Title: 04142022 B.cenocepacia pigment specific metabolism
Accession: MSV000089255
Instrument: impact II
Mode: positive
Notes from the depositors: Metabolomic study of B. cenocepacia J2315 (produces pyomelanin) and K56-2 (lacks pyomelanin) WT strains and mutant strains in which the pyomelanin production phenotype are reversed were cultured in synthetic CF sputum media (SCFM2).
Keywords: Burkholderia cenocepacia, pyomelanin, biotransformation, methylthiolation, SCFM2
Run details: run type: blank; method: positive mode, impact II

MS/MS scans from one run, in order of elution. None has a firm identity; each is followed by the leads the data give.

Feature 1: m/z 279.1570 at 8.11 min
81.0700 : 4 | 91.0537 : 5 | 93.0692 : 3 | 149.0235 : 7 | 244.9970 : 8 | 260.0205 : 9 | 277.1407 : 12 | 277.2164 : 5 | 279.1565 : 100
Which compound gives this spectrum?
Likely formula C14H24O4 ([M+Na]+, ion C14H24NaO4+).

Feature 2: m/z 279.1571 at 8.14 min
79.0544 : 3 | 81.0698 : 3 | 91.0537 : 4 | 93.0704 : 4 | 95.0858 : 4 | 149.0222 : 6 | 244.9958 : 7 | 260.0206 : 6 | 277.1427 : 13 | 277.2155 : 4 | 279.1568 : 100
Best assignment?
Likely formula C14H24O4 ([M+Na]+, ion C14H24NaO4+).

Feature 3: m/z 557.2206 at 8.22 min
195.0621 : 25 = C8H12NaO4+ | 213.0747 : 12 = C10H13O5+ | 281.0994 : 44 = C12H18NaO6+ | 282.1014 : 5 | 299.1097 : 23 = C12H20NaO7+ | 367.1375 : 18 = C18H23O8+ | 385.1470 : 10 = C16H26NaO9+ | 557.2189 : 100 = precursor
What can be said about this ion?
[M+Na]+ of C24H38O13, probably CC(O)CC(=O)OC(C)CC(=O)OC(C)CC(=O)OC(C)CC(=O)OC(C)CC(=O)OC(C)CC(=O)O. Likely class: Carboxylic acids and derivatives.
Chance of each structure for C24H38O13 [M+Na]+: CC(O)CC(=O)OC(C)CC(=O)OC(C)CC(=O)OC(C)CC(=O)OC(C)CC(=O)OC(C)CC(=O)O, p=0.79; none of these, p=0.21

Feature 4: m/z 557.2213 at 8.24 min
195.0629 : 28 = C8H12NaO4+ | 209.0919 : 4 | 213.0737 : 10 = C8H14NaO5+ | 281.0998 : 44 = C12H18NaO6+ | 282.1028 : 6 | 299.1106 : 17 = C12H20NaO7+ | 367.1360 : 18 = C16H24NaO8+ | 368.1398 : 3 | 385.1472 : 7 = C16H26NaO9+ | 557.2199 : 100 = precursor
Identity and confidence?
[M+Na]+ of C24H38O13, probably CC(O)CC(=O)OC(C)CC(=O)OC(C)CC(=O)OC(C)CC(=O)OC(C)CC(=O)OC(C)CC(=O)O. Likely class: Carboxylic acids and derivatives.
Chance of each structure for C24H38O13 [M+Na]+: CC(O)CC(=O)OC(C)CC(=O)OC(C)CC(=O)OC(C)CC(=O)OC(C)CC(=O)OC(C)CC(=O)O, p=0.78; none of these, p=0.22

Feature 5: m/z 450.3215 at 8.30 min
76.0389 : 16 = C2H6NO2+ | 81.0698 : 16 = C6H9+ | 95.0853 : 12 = C7H11+ | 107.0856 : 14 = C8H11+ | 109.1013 : 10 = C8H13+ | 119.0857 : 11 = C9H11+ | 121.1008 : 14 = C9H13+ | 133.1011 : 17 = C10H13+ | 135.1167 : 19 = C10H15+ | 147.1170 : 15 = C11H15+ | 149.1322 : 12 = C11H17+ | 158.0810 : 13 = C7H12NO3+ | 159.1167 : 12 = C12H15+ | 161.1323 : 24 = C12H17+ | 175.1481 : 12 = C13H19+ | 177.1281 : 11 | 201.1634 : 15 = C15H21+ | 321.2573 : 11 = C24H33+ | 339.2679 : 20 = C24H35O+ | 414.3002 : 100 = C26H40NO3+ | 415.3037 : 28 | 432.3104 : 29 = C26H42NO4+
Best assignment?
[M+H]+ of C26H43NO5; best candidate, uncertain: Glycohyodeoxycholic acid, CC(CCC(=O)NCC(=O)O)C1CCC2C3CC(O)C4CC(O)CCC4(C)C3CCC12C. Likely class: Steroids and steroid derivatives. This scan alone may not settle the call.
Chance of each structure for C26H43NO5 [M+H]+: Glycohyodeoxycholic acid, CC(CCC(=O)NCC(=O)O)C1CCC2C3CC(O)C4CC(O)CCC4(C)C3CCC12C, p=0.59; Glycoursodeoxycholic acid, CC(CCC(=O)NCC(=O)O)C1CCC2C3C(O)CC4CC(O)CCC4(C)C3CCC12C, p=0.07; glycodeoxycholic acid, CC(CCC(=O)NCC(=O)O)C1CCC2C3CCC4CC(O)CCC4(C)C3CC(O)C12C, p=0.04; none of these, p=0.30

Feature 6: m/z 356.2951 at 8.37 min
81.0696 : 16 = C6H9+ | 93.0699 : 10 = C7H9+ | 95.0850 : 15 = C7H11+ | 100.0753 : 11 = C5H10NO+ | 105.0698 : 11 = C8H9+ | 107.0855 : 11 = C8H11+ | 109.1013 : 8 = C8H13+ | 119.0852 : 12 = C9H11+ | 121.1008 : 13 = C9H13+ | 133.1005 : 17 = C10H13+ | 135.1169 : 16 = C10H15+ | 145.1007 : 9 = C11H13+ | 147.1165 : 17 = C11H15+ | 149.1321 : 10 = C11H17+ | 159.1171 : 11 = C12H15+ | 161.1323 : 21 = C12H17+ | 175.1473 : 11 = C13H19+ | 201.1639 : 11 = C15H21+ | 215.1803 : 9 | 321.2572 : 10 = C24H33+ | 339.2690 : 28 | 356.2945 : 100 = precursor
Which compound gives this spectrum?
Likely formula C24H41NO3 ([M+H-2H2O]+, ion C24H38NO+). Likely class: Steroids and steroid derivatives.
Chance of each structure: CC(CCC(N)=O)C1CCC2C3CC(O)C4CC(O)CCC4(C)C3CCC12C as [M+H-2H2O]+ (in silico), p=0.08; CC(CCC(N)=O)C1CCC2C3C(O)CC4CC(O)CCC4(C)C3CCC12C as [M+H-2H2O]+, p=0.04; CC(CCC(N)=O)C1CCC2C3CC=C4CC(O)CCC4(C)C3CCC12C as [M+H-H2O]+, p=0.03; none of these, p=0.85

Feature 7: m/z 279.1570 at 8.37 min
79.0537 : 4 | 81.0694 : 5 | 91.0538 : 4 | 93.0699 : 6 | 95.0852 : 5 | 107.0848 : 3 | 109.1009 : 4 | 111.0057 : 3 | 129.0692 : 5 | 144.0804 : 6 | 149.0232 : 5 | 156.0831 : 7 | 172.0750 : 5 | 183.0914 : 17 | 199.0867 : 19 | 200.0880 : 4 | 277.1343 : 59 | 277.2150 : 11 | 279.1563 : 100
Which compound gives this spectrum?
Ion formula C14H24NaO4+; adduct and structure open. This scan alone may not settle the call.

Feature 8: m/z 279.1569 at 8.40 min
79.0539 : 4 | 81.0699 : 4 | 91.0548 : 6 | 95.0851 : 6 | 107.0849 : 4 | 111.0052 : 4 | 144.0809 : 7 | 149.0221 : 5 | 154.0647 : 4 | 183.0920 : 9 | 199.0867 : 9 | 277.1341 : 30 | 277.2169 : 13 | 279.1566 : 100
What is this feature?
Best ion formula, uncertain: C14H24NaO4+.

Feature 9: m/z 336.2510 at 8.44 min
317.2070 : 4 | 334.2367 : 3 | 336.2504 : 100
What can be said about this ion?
Best ion formula, uncertain: C18H35NNaO3+. This scan alone may not settle the call.

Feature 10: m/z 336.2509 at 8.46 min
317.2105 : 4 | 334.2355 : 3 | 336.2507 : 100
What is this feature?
Best ion formula, uncertain: C18H35NNaO3+. This scan alone may not settle the call.

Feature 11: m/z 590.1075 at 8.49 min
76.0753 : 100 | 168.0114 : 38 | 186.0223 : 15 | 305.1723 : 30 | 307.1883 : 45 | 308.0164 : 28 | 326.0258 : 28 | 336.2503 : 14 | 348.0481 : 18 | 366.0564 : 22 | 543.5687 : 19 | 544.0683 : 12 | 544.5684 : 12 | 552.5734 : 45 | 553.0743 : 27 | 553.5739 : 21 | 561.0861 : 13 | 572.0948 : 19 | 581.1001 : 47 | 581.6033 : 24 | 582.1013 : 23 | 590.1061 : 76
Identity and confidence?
Neutral losses: H2O to 572.0948. Fragments with one fitting formula: 76.0753 C3H10NO+.

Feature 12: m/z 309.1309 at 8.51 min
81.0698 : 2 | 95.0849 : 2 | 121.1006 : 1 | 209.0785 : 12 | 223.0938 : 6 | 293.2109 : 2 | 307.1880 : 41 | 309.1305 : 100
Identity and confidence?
Likely formula C14H22O6 ([M+Na]+, ion C14H22NaO6+).

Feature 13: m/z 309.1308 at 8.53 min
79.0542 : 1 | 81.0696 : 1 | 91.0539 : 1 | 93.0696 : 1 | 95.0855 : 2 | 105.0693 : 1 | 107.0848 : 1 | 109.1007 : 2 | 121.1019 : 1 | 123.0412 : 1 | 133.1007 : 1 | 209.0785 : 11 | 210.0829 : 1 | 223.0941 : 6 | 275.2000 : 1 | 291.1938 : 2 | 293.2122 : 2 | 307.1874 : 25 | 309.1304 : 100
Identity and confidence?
Likely formula C14H22O6 ([M+Na]+, ion C14H22NaO6+).

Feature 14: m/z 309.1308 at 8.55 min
81.0703 : 1 = C6H9+ | 91.0538 : 1 = C7H7+ | 93.0690 : 1 = C7H9+ | 95.0853 : 1 = C7H11+ | 97.0649 : 1 | 105.0691 : 1 = C8H9+ | 107.0842 : 1 | 109.1010 : 1 = C8H13+ | 209.0781 : 11 = C9H14NaO4+ | 210.0816 : 1 | 223.0931 : 6 = C10H16NaO4+ | 224.0959 : 1 | 275.2012 : 1 | 290.2111 : 1 | 291.1973 : 1 | 293.2105 : 1 | 307.1877 : 17 | 309.1302 : 100 = precursor
Best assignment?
Likely formula C14H22O6 ([M+Na]+, ion C14H22NaO6+).

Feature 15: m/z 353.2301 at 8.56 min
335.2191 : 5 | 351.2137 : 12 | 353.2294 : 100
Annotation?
Best ion formula, uncertain: C18H34NaO5+. This scan alone may not settle the call.

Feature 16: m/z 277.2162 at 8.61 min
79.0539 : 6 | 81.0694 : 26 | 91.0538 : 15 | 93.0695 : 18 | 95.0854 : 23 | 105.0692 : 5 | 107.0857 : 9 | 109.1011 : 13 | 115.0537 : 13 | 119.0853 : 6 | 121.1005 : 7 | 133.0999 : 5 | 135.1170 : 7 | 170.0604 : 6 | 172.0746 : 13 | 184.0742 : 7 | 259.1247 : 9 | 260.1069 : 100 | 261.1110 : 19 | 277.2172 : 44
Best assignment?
Ion formula C18H29O2+; adduct and structure open.

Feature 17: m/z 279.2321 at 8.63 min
67.0541 : 10 = C5H7+ | 79.0537 : 19 = C6H7+ | 81.0697 : 60 = C6H9+ | 83.0849 : 8 = C6H11+ | 91.0543 : 15 = C7H7+ | 93.0694 : 21 = C7H9+ | 95.0853 : 86 = C7H11+ | 105.0695 : 9 = C8H9+ | 107.0852 : 14 = C8H11+ | 109.1009 : 36 = C8H13+ | 119.0844 : 10 = C9H11+ | 121.1010 : 12 = C9H13+ | 123.1171 : 15 = C9H15+ | 135.1157 : 13 = C10H15+ | 149.0226 : 11 | 170.0600 : 8 | 172.0758 : 15 | 260.1077 : 100 | 261.1115 : 26 | 261.2224 : 16 | 277.2158 : 22 | 279.2312 : 72 = precursor
What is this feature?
Ion formula C18H31O2+; adduct and structure open.

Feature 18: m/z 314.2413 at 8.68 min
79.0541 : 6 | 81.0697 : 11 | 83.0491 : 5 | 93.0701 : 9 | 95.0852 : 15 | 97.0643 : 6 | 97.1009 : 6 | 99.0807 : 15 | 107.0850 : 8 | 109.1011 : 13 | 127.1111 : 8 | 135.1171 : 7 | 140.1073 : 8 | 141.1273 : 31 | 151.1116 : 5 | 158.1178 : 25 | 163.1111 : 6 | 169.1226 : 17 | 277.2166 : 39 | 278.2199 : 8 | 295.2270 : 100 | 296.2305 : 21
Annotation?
Best ion formula, uncertain: C18H33O4+. What was isolated is the M+1 isotope of that ion.

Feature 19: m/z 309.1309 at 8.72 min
79.0544 : 3 = C6H7+ | 81.0700 : 7 = C6H9+ | 91.0546 : 2 = C7H7+ | 93.0695 : 3 = C7H9+ | 95.0857 : 2 = C7H11+ | 97.1015 : 2 = C7H13+ | 99.0801 : 7 = C6H11O+ | 105.0692 : 3 = C8H9+ | 107.0848 : 3 = C8H11+ | 109.1009 : 3 = C8H13+ | 121.1003 : 3 = C9H13+ | 125.0960 : 3 = C8H13O+ | 131.0846 : 3 = C10H11+ | 171.1019 : 2 = C9H15O3+ | 209.0779 : 8 = C9H14NaO4+ | 223.0944 : 7 = C10H16NaO4+ | 275.2000 : 12 | 293.2110 : 7 | 295.2277 : 3 | 307.1874 : 10 | 309.1305 : 100 = precursor
Annotation?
Best ion formula, uncertain: C14H22NaO6+. This scan alone may not settle the call.

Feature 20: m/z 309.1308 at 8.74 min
79.0541 : 4 = C6H7+ | 81.0698 : 12 = C6H9+ | 83.0858 : 2 = C6H11+ | 91.0548 : 3 = C7H7+ | 93.0696 : 3 = C7H9+ | 95.0851 : 3 = C7H11+ | 97.1009 : 2 = C7H13+ | 99.0802 : 10 = C6H11O+ | 105.0693 : 4 = C8H9+ | 107.0849 : 5 = C8H11+ | 109.1004 : 3 = C8H13+ | 119.0858 : 2 = C9H11+ | 125.0958 : 4 = C8H13O+ | 145.1002 : 2 = C11H13+ | 171.1013 : 3 = C9H15O3+ | 209.0782 : 8 = C9H14NaO4+ | 223.0938 : 8 = C10H16NaO4+ | 257.1917 : 3 | 275.2000 : 13 | 293.2111 : 12 | 307.1873 : 9 | 309.1304 : 100 = precursor
Best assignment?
Best ion formula, uncertain: C14H22NaO6+. This scan alone may not settle the call.

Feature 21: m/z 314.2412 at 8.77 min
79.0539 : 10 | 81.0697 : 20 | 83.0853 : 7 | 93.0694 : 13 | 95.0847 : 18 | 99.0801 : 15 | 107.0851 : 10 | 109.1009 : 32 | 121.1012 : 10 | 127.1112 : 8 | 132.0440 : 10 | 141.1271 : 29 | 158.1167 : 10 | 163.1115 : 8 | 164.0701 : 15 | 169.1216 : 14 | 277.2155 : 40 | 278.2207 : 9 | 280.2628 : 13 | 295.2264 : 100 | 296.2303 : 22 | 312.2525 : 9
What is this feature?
Best ion formula, uncertain: C18H33O4+. What was isolated is the M+1 isotope of that ion.

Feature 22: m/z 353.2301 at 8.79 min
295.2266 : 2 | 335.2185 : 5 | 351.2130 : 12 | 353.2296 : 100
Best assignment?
Ion formula C18H34NaO5+; adduct and structure open.
